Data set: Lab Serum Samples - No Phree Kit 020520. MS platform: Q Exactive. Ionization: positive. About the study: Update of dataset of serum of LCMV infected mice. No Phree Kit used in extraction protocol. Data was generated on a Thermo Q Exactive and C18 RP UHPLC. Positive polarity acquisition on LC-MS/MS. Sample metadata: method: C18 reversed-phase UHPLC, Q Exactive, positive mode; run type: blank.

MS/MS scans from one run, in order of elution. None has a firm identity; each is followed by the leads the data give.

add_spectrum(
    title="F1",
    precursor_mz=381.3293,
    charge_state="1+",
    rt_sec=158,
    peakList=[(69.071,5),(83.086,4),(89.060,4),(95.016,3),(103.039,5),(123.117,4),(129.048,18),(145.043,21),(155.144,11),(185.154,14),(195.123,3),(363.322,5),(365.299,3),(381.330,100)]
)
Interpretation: Fragments with one fitting formula: 155.144 C10H19O+, 123.117 C9H15+, 103.039 C4H7O3+, 89.060 C4H9O2+, 83.086 C6H11+, 69.071 C5H9+. Often a marker: 89.060 (polyethylene glycol unit); isomers are possible.

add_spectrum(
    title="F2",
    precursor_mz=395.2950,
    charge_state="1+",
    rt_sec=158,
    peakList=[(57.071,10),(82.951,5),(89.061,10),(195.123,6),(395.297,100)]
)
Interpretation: Best ion formula, uncertain: C27H39O2+. (p = 0.71).
Chance of each structure for C27H38O2 [M+H]+: CC(=CCC1=C(C)C(=O)c2ccccc2C1=O)CC(C)(C)CCC(C)CC(C)C: 27% | CC(=CCC1=C(C)C(=O)c2ccccc2C1=O)CC(C)(C)CCC(C)C(C)(C)C: 4% | CC(=CCC1=C(C)C(=O)c2ccccc2C1=O)C(C)(C)CCCC(C)C(C)(C)C: 4% | 8-[4-[4-(2-methylpropyl)phenyl]phenyl]undecanoic acid, CCCC(CCCCCCC(=O)O)c1ccc(-c2ccc(CC(C)C)cc2)cc1: 3% | not listed: 62%
Assigned peaks: 57.071 C4H9+ | 395.297 C27H39O2+ precursor

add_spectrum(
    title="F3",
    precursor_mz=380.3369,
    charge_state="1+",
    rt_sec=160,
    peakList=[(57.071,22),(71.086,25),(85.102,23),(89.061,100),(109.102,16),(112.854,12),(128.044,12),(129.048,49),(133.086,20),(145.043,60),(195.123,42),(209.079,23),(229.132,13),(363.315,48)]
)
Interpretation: Fragments with one fitting formula: 133.086 C6H13O3+, 109.102 C8H13+, 89.061 C4H9O2+, 85.102 C6H13+, 71.086 C5H11+, 57.071 C4H9+. Often a marker: 133.086 (polyethylene glycol unit), 89.061 (polyethylene glycol unit); isomers are possible.

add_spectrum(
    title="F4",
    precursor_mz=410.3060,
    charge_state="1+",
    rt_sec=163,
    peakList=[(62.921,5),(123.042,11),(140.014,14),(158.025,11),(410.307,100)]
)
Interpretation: Ion C27H40NO2+, likely [M+H]+ of C27H39NO2; structure open. (p = 0.77)

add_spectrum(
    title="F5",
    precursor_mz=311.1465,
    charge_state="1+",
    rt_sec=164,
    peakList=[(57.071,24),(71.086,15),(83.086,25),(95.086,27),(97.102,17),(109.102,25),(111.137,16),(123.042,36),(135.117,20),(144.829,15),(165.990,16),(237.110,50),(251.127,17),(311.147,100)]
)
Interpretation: Best ion formula, uncertain: C14H24NaO6+. (p = 0.74).
Assigned peaks: 57.071 C4H9+ | 71.086 C5H11+ | 83.086 C6H11+ | 95.086 C7H11+ | 97.102 C7H13+ | 109.102 C8H13+ | 123.042 C5H8NaO2+ loss of C9H16O4 | 135.117 C10H15+ loss of C4H9NaO6 | 237.110 C11H18NaO4+ loss of C3H6O2 | 251.127 C12H20NaO4+ loss of C2H4O2 | 311.147 C14H24NaO6+ precursor

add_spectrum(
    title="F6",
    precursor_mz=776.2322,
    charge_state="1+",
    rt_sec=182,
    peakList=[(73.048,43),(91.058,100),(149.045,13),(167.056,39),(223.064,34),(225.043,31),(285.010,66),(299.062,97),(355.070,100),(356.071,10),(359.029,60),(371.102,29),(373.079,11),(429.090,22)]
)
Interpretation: Reads as siloxane background ion. (p = 0.95)

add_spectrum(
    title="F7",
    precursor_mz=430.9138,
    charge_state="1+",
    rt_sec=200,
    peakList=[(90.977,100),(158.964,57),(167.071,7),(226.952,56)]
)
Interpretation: Likely salt cluster ion: C6H6O12Na7+. (p = 0.84)

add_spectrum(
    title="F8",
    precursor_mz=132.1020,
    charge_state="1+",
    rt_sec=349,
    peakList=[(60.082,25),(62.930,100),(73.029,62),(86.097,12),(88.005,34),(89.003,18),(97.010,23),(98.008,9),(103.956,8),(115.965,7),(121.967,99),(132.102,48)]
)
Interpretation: Ion C6H14NO2+, likely [M]+ of C6H14NO2; structure open. Some main peaks are unassigned, so the spectrum may be mixed.

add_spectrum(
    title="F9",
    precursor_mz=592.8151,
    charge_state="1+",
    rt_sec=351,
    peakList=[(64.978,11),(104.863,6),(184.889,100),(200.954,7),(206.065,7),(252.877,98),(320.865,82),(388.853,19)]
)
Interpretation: Reads as inorganic or metal-containing ion. (p = 0.80)

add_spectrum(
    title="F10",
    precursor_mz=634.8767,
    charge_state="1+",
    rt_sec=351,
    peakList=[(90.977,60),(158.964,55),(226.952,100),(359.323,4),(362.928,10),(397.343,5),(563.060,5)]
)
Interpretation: Reads as inorganic or metal-containing ion. (p = 0.80)

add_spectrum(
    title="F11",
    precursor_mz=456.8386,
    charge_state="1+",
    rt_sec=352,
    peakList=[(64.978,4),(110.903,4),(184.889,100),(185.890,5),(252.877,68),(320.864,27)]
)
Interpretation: Reads as inorganic or metal-containing ion. (p = 0.80)

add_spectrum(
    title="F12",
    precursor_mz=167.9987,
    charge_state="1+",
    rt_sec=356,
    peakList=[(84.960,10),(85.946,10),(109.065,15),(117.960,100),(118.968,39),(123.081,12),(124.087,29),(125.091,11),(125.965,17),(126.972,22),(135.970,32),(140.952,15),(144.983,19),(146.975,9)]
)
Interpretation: Reads as inorganic or metal-containing ion. (p = 0.80)

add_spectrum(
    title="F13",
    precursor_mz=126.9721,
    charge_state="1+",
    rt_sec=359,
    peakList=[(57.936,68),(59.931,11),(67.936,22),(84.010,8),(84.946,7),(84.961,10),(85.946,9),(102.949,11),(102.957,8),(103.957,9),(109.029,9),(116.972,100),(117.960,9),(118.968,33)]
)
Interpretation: Reads as inorganic or metal-containing ion. (p = 0.80)

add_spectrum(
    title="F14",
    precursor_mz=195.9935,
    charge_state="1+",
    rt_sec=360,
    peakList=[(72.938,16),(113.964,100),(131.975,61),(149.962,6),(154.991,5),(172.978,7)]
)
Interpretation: Reads as inorganic or metal-containing ion. (p = 0.80)

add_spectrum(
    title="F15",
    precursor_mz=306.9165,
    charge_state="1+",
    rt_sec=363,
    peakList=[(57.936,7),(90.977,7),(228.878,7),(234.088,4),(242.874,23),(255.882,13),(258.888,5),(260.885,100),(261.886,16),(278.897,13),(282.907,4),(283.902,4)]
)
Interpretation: Reads as inorganic or metal-containing ion. (p = 0.80)

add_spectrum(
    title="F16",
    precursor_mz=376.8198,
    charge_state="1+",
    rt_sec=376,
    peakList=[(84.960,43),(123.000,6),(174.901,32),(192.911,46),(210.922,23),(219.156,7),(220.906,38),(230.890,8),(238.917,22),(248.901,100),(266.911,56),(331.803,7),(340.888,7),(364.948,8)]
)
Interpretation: Reads as inorganic or metal-containing ion. (p = 0.80)

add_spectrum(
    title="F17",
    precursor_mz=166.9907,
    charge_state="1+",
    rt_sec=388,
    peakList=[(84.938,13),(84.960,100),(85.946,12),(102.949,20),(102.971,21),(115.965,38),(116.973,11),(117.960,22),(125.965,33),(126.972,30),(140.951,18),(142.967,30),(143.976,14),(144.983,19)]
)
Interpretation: Reads as inorganic or metal-containing ion. (p = 0.80)

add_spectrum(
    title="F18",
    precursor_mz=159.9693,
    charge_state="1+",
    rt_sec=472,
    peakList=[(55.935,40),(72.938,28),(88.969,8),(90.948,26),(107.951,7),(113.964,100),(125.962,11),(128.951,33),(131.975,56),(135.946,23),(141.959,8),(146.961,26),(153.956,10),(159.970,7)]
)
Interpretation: Reads as inorganic or metal-containing ion. (p = 0.80)

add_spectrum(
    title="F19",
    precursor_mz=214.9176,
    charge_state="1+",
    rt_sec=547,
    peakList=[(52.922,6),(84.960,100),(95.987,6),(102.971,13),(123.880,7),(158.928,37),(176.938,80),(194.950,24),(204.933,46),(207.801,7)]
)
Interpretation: Reads as inorganic or metal-containing ion. (p = 0.80)

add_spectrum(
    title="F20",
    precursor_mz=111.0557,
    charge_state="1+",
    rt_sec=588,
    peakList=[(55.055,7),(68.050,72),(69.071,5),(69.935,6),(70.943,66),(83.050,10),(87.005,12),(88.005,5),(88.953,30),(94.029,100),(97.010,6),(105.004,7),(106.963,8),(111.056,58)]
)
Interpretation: Ion C5H7N2O+, likely [M+H]+ of C5H6N2O; structure open. (p = 0.86).
Chance of each structure for C5H6N2O [M+H]+: 1H-Pyrrole-2-carboxamide, NC(=O)c1ccc[nH]1: 8% | 1,3-dihydro-1,3-diazepin-2-one, O=C1NC=CC=CN1: 8% | 2,4-diazabicyclo[3.2.0]hept-6-en-3-one, O=C1NC2C=CC2N1: 3% | not listed: 81%
Assigned peaks: 55.055 C4H7+ loss of CN2O | 68.050 C4H6N+ loss of HNCO | 94.029 C5H4NO+ loss of NH3 | 111.056 C5H7N2O+ precursor

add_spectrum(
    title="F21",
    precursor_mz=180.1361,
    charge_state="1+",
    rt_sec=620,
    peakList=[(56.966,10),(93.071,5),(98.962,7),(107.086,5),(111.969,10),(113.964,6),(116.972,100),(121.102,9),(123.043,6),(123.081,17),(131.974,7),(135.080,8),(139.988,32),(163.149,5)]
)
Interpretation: Best ion formula, uncertain: C9H19NNaO+. This ion alone may not settle the call. Some main peaks are unassigned, so the spectrum may be mixed.

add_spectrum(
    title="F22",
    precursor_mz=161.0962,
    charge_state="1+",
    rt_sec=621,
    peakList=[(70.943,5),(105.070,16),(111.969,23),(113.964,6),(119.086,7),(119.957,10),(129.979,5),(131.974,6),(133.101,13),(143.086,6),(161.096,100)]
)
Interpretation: Best ion formula, uncertain: C11H13O+. This ion alone may not settle the call.

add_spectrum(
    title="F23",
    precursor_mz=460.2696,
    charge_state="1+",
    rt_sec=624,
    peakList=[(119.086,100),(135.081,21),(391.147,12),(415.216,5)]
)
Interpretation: Ranked ion formulas (unconfirmed): C26H38NO6+ (69% of fragment height). Under C26H38NO6+: main product ions: 135.081 C9H11O+, 119.086 C9H11+.

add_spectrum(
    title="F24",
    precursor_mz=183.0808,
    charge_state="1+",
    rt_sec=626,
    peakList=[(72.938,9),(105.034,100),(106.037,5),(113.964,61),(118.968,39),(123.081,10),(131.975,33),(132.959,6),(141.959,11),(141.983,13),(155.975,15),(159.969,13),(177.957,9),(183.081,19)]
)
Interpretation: Likely Benzophenone, O=C(c1ccccc1)c1ccccc1 (C13H10O, [M+H]+). Some main peaks are unassigned, so the spectrum may be mixed.

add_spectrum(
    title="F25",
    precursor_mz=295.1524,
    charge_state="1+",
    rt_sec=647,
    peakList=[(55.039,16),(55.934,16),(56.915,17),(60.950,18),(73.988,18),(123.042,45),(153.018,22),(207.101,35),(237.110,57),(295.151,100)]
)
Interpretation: Ion C14H24NaO5+, likely [M+Na]+ of C14H24O5; structure open. This scan alone may not settle the call. (p = 0.71).
Assigned peaks: 123.042 C5H8NaO2+ loss of C9H16O3 | 153.018 C5H6NaO4+ loss of C9H18O | 207.101 C10H16NaO3+ loss of C4H8O2 | 237.110 C11H18NaO4+ loss of C3H6O | 295.151 C14H24NaO5+ precursor

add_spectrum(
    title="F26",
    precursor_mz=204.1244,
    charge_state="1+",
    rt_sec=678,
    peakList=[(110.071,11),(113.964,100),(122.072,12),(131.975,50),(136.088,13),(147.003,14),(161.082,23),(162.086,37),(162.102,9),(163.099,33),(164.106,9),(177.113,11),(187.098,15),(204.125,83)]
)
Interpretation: The ion is C10H14N5+. This ion alone may not settle the call.

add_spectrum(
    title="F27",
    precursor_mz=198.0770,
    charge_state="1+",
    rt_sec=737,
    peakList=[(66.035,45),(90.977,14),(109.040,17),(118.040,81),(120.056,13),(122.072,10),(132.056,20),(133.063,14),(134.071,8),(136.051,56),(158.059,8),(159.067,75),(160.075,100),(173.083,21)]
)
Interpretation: Precursor loses C5H8O4 to 66.035. Fragments with one fitting formula: 132.056 C7H6N3+, 122.072 C6H8N3+, 120.056 C6H6N3+, 118.040 C6H4N3+, 66.035 C4H4N+. Ranked ion formulas (unconfirmed): C10H8N5+ (63% of fragment height).

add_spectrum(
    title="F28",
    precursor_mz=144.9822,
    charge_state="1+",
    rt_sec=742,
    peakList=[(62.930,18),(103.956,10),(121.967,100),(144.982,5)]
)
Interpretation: Reads as inorganic or metal-containing ion. (p = 0.80)

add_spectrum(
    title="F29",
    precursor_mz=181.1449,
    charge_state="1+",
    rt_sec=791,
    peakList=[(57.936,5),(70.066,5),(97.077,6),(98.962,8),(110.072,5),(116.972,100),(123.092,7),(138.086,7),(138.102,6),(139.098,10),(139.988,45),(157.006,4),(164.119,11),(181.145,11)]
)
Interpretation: Best ion formula, uncertain: C9H17N4+. This spectrum alone may not be enough to confirm it. Some main peaks are unassigned, so the spectrum may be mixed.
